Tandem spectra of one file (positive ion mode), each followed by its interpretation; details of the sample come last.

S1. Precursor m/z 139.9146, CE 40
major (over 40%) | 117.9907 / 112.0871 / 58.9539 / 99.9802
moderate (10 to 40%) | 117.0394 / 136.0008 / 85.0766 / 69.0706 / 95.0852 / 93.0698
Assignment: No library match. Formula: undetermined. tR 449 s.

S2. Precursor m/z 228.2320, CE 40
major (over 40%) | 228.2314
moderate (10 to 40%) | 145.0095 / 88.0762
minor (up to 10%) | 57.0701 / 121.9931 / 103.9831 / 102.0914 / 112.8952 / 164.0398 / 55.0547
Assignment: Composition C14H30NO+; not identified further. tR 449 s.

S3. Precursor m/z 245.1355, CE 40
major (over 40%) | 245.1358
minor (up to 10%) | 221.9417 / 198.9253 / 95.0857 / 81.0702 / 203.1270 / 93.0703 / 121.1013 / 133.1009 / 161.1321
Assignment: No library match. Formula: undetermined. Low-mass fragments fit 161.1321 C12H17+, 133.1009 C10H13+, 121.1013 C9H13+, 95.0857 C7H11+, 93.0703 C7H9+, 81.0702 C6H9+. tR 449 s.

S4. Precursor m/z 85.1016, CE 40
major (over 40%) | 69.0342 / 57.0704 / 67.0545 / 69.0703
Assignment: Best ion formula, uncertain: C6H13+. The spectrum may be mixed. tR 450 s.

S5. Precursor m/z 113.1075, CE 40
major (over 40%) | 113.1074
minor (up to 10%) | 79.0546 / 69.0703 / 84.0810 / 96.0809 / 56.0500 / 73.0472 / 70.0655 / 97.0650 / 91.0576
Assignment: Likely formula C6H12N2 ([M+H]+, ion C6H13N2+). The spectrum may be mixed. tR 447 s.
Annotated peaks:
56.0500: C3H6N+ (C3H7N lost)
69.0703: C5H9+ (CH4N2 lost)
70.0655: C4H8N+ (C2H5N lost)
84.0810: C5H10N+ (CH3N lost)
96.0809: C6H10N+ (NH3 lost)
113.1074: C6H13N2+ (precursor)

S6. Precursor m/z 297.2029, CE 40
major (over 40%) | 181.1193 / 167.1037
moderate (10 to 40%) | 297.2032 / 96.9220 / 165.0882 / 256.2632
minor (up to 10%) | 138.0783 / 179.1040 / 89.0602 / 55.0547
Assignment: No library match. Formula: undetermined. Low-mass fragments fit 89.0602 C4H9O2+, 55.0547 C4H7+. tR 443 s.

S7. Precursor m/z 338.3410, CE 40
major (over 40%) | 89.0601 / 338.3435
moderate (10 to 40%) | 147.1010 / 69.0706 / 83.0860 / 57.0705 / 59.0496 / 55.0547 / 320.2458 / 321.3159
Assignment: Composition C22H44NO+; not identified further. tR 449 s.
Annotated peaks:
55.0547: C4H7+
57.0705: C4H9+
59.0496: C3H7O+
69.0706: C5H9+
83.0860: C6H11+
321.3159: C22H41O+ (NH3 lost)
338.3435: C22H44NO+ (precursor)

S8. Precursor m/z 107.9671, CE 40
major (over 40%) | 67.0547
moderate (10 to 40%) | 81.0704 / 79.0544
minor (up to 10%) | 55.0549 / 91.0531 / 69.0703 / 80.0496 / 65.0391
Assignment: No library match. Formula: undetermined. tR 449 s.

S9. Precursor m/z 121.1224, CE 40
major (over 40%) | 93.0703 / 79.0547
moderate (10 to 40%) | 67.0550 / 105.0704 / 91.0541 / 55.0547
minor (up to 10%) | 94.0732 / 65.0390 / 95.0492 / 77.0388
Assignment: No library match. Formula: undetermined. tR 448 s.

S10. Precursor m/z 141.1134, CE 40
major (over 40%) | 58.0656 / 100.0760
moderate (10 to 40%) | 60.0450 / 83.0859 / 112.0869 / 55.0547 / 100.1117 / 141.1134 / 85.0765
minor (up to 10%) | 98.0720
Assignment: Likely Methenamine, C1N2CN3CN1CN(C2)C3 (C6H12N4, [M+H]+). Likely class: Diazinanes. tR 444 s.
Possible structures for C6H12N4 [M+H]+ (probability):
Methenamine, C1N2CN3CN1CN(C2)C3, p=86%
other, p=14%
Annotated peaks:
55.0547: C4H7+ (C2H6N4 lost)
58.0656: C3H8N+ (C3H5N3 lost)
85.0765: C4H9N2+ (C2H4N2 lost)
98.0720: C4H8N3+ (C2H5N lost)
112.0869: C5H10N3+ (CH3N lost)
141.1134: C6H13N4+ (precursor)

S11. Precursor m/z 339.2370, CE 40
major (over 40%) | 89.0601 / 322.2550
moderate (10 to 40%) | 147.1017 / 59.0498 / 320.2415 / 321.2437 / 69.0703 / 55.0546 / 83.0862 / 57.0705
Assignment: Likely formula C16H34O7 ([M+H]+, ion C16H35O7+). Likely class: Organooxygen compounds. A better scan would help confirm this. tR 449 s.
Possible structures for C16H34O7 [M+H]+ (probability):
CC(O)COC(C)COC(C)COC(C)COCCOCCO, p=8%
CC(CO)OCC(C)OCC(C)OCC(C)OCCOCCO (in silico), p=3%
other, p=89%
Annotated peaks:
55.0546: C4H7+
57.0705: C4H9+
59.0498: C3H7O+
69.0703: C5H9+
83.0862: C6H11+
89.0601: C4H9O2+
147.1017: C7H15O3+

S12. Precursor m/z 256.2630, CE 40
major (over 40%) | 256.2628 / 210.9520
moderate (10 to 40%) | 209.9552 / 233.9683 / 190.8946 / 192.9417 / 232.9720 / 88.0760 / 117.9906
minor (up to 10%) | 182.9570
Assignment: Composition C16H34NO+; not identified further. A better scan would help confirm this. Much of the strong signal is not assigned to this ion. The spectrum may be mixed. tR 452 s.

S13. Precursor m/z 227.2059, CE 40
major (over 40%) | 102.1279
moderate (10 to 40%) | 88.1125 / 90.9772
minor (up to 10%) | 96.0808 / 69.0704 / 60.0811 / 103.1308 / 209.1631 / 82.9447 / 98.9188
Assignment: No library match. Formula: undetermined. tR 444 s.

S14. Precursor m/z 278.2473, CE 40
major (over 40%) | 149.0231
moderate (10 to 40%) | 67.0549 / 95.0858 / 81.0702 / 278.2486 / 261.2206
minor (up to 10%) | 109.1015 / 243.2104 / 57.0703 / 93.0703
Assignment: Best ion formula, uncertain: C18H32NO+. Much of the strong signal is not assigned to this ion. tR 448 s.

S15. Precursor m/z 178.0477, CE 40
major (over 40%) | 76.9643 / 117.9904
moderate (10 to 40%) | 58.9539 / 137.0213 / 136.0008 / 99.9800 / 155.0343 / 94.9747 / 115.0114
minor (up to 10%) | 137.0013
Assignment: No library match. Formula: undetermined. Mass differences fit C3H6 to 136.0008. tR 452 s.

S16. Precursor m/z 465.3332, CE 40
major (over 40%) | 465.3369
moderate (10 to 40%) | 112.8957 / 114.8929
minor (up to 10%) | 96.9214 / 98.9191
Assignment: Composition C26H50KO4+; not identified further. This ion alone may not settle the call. tR 445 s.

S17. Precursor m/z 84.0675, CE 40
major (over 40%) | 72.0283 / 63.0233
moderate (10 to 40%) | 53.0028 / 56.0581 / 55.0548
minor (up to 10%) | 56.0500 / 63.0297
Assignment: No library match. Formula: undetermined. Low-mass fragments fit 56.0500 C3H6N+, 55.0548 C4H7+. The spectrum may be mixed. tR 450 s.

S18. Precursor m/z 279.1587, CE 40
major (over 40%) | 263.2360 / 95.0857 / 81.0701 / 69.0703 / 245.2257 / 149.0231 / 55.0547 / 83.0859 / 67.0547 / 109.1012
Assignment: Likely formula C16H22O4 ([M+H]+, ion C16H23O4+). Likely class: Benzene and substituted derivatives. tR 450 s.
Possible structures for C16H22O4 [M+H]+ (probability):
Dibutyl phthalate, CCCCOC(=O)c1ccccc1C(=O)OCCCC, p=30%
Diisobutyl phthalate, CC(C)COC(=O)c1ccccc1C(=O)OCC(C)C, p=11%
other, p=59%
Annotated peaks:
55.0547: C4H7+
67.0547: C5H7+
69.0703: C5H9+
81.0701: C6H9+
83.0859: C6H11+
95.0857: C7H11+
109.1012: C8H13+
149.0231: C8H5O3+

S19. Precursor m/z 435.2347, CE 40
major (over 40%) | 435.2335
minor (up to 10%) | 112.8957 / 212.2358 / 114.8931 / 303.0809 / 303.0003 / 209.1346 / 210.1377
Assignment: Best ion formula, uncertain: C19H40KO8+. This ion alone may not settle the call. tR 447 s.

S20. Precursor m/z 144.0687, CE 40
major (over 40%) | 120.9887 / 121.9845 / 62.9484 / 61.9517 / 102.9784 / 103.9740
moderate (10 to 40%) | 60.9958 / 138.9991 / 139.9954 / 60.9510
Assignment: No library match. Formula: undetermined. tR 452 s.

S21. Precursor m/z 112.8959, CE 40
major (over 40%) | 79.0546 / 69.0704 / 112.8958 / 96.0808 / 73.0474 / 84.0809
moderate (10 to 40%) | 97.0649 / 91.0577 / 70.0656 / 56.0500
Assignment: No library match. Formula: undetermined. tR 449 s.

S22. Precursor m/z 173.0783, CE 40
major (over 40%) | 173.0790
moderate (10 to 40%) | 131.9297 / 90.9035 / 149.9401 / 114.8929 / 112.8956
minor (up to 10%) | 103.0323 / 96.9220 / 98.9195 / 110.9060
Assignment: Reads as inorganic or metal-containing ion. tR 448 s.

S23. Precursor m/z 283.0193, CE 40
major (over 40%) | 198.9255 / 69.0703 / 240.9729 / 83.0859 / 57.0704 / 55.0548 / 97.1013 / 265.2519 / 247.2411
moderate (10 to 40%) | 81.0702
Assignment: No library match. Formula: undetermined. Mass differences fit C3H6 to 240.9729. Low-mass fragments fit 81.0702 C6H9+, 69.0703 C5H9+, 57.0704 C4H9+, 55.0548 C4H7+. The spectrum may be mixed. tR 452 s.

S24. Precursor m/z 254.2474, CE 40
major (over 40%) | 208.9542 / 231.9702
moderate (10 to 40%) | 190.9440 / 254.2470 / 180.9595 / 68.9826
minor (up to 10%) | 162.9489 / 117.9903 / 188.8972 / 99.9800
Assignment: Composition C16H32NO+; not identified further. A better scan would help confirm this. Much of the strong signal is not assigned to this ion. The spectrum may be mixed. tR 451 s.

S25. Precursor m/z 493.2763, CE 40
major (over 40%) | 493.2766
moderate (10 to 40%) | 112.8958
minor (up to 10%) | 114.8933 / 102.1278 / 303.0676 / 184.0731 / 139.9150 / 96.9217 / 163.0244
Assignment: Composition C22H46KO9+; not identified further. This ion alone may not settle the call. tR 447 s.

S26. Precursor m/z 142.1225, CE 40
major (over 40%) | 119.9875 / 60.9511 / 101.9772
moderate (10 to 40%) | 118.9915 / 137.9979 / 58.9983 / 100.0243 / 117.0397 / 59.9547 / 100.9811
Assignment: Composition C8H16NO+; not identified further. A better scan would help confirm this. Much of the strong signal is not assigned to this ion. The spectrum may be mixed. tR 451 s.

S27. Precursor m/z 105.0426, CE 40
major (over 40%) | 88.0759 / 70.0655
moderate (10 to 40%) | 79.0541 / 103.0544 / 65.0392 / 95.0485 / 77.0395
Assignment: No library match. Formula: undetermined. tR 444 s.

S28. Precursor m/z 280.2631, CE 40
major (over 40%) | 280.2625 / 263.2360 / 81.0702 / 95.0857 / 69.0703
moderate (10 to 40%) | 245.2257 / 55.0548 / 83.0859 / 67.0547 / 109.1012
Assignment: Composition C18H34NO+; not identified further. Likely class: Fatty Acyls. tR 449 s.
Annotated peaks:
55.0548: C4H7+
67.0547: C5H7+
69.0703: C5H9+
81.0702: C6H9+
83.0859: C6H11+
95.0857: C7H11+
109.1012: C8H13+
245.2257: C18H29+ (H2O + NH3 lost)
280.2625: C18H34NO+ (precursor)

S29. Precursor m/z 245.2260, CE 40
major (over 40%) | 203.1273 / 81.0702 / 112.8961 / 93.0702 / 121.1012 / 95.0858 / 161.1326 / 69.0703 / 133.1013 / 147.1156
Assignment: Composition C18H29+; not identified further. The spectrum may be mixed. tR 447 s.
Annotated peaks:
69.0703: C5H9+
81.0702: C6H9+
93.0702: C7H9+
95.0858: C7H11+
121.1012: C9H13+
133.1013: C10H13+
161.1326: C12H17+ (C6H12 lost)

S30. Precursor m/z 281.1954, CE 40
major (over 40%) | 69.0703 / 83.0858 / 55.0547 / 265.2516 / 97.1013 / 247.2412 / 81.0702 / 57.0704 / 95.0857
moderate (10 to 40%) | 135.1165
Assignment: Best ion formula, uncertain: C13H29O6+. The spectrum may be mixed. tR 446 s.
Annotated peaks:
55.0547: C4H7+
57.0704: C4H9+
69.0703: C5H9+
81.0702: C6H9+
83.0858: C6H11+
95.0857: C7H11+
97.1013: C7H13+
135.1165: C10H15+

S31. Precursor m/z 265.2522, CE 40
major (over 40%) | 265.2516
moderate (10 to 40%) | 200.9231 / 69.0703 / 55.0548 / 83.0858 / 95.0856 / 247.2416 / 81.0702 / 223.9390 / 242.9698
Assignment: Composition C18H33O+; not identified further. May be an in-source fragment. tR 450 s.
Annotated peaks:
55.0548: C4H7+
69.0703: C5H9+
81.0702: C6H9+
83.0858: C6H11+
95.0856: C7H11+
247.2416: C18H31+ (H2O lost)
265.2516: C18H33O+ (precursor)

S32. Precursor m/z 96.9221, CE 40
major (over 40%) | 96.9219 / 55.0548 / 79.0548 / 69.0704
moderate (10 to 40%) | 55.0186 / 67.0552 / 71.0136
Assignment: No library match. Formula: undetermined. tR 448 s.

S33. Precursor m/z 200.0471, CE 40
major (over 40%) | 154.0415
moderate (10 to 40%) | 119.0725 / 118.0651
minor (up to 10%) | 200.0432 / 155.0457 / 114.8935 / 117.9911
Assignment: [M+H]+ of C9H10ClNO2; best candidate, uncertain: Fenclonine, NC(Cc1ccc(Cl)cc1)C(=O)O. tR 448 s.
Possible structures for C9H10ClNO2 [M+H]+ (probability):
Fenclonine, NC(Cc1ccc(Cl)cc1)C(=O)O, p=53%
2-Chloro-phenylalanine, NC(Cc1ccccc1Cl)C(=O)O, p=7%
3-chloro-phenylalanine, NC(Cc1cccc(Cl)c1)C(=O)O, p=5%
other, p=35%
Annotated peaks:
118.0651: C8H8N+ (CH3ClO2 lost)
119.0725: C8H9N+•
154.0415: C8H9ClN+ (CH2O2 lost)

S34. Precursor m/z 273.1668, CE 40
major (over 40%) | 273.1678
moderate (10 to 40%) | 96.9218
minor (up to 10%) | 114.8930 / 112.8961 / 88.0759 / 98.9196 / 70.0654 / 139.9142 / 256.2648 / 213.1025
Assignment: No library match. Formula: undetermined. Low-mass fragments fit 70.0654 C4H8N+. Possible markers: 70.0654 (proline immonium). tR 445 s.

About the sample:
Source: Homo sapiens
Mass spectrometer: Thermo Q Exactive HF-X Orbitrap
Genotype: non-targeting control shRNA
Material: gastric cancer cells
Strain: SNU-668 Erastin-resistant
Method: positive ion mode
Sample: chromatography: Reversed phase; ACQUITY UPLC HSS T3 (100 x 2.1 mm, 1.8 µm); treatment: Control
Project: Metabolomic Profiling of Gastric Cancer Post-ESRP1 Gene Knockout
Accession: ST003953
